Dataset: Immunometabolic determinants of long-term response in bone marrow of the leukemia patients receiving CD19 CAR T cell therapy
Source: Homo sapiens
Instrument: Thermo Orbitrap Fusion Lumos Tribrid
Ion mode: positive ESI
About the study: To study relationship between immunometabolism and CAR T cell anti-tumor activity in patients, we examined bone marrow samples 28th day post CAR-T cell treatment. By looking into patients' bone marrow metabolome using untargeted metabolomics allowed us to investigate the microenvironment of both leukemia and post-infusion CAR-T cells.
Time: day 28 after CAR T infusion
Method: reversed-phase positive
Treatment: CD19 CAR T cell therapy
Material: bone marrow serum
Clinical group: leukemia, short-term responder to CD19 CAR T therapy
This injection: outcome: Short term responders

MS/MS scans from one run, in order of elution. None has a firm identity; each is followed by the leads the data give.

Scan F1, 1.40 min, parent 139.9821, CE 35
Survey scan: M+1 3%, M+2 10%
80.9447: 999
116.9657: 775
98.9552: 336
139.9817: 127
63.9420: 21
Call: Reads as inorganic or metal-containing ion. Estimated probability 0.80.

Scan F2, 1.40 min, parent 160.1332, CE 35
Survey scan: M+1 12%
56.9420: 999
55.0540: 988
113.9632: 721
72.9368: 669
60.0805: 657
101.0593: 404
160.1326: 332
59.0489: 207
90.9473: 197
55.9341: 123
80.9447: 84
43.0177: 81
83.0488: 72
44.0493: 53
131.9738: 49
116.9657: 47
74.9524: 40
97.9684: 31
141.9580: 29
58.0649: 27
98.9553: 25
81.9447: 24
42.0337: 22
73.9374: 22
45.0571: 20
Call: Ion formula C8H18NO2+; adduct and structure open. Much of the strong signal is not assigned to this ion.

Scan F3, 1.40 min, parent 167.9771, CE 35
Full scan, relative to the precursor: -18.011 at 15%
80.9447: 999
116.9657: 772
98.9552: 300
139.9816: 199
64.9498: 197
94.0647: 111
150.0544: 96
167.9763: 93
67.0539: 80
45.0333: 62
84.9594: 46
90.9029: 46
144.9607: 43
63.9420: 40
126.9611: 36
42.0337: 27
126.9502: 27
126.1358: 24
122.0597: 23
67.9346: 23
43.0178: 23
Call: Reads as inorganic or metal-containing ion. Estimated probability 0.80.

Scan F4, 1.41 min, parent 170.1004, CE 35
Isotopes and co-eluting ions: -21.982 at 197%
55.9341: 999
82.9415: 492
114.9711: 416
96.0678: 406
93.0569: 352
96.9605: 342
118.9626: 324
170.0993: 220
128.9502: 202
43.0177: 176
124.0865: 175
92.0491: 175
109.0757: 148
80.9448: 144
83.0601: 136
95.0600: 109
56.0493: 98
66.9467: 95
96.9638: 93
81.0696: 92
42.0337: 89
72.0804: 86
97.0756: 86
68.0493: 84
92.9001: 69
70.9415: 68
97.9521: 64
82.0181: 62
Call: Ion formula probably C8H13N2O2+. What was isolated is the M+1 isotope of that ion.

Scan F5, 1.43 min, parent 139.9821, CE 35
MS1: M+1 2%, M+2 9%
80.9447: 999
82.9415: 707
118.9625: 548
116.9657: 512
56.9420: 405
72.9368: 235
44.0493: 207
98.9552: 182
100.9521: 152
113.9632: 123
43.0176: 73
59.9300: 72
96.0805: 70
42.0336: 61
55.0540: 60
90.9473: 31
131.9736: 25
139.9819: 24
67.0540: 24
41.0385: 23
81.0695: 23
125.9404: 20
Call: Reads as inorganic or metal-containing ion. Estimated probability 0.80.

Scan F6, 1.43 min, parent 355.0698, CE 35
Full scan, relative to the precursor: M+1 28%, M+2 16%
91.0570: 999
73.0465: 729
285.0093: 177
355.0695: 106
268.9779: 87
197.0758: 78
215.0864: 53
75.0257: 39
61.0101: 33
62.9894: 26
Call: Reads as siloxane background ion. Estimated probability 0.95.

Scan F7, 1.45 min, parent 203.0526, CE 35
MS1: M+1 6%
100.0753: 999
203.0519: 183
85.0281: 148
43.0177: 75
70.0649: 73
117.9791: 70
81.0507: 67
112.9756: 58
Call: Ion formula probably C6H12NaO6+. This scan alone may not settle the call. Much of the strong signal is not assigned to this ion.

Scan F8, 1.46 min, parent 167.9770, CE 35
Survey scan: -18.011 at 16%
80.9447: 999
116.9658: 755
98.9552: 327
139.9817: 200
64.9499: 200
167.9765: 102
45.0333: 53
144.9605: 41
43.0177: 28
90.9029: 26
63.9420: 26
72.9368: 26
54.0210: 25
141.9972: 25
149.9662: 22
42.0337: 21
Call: Reads as inorganic or metal-containing ion. Estimated probability 0.80.
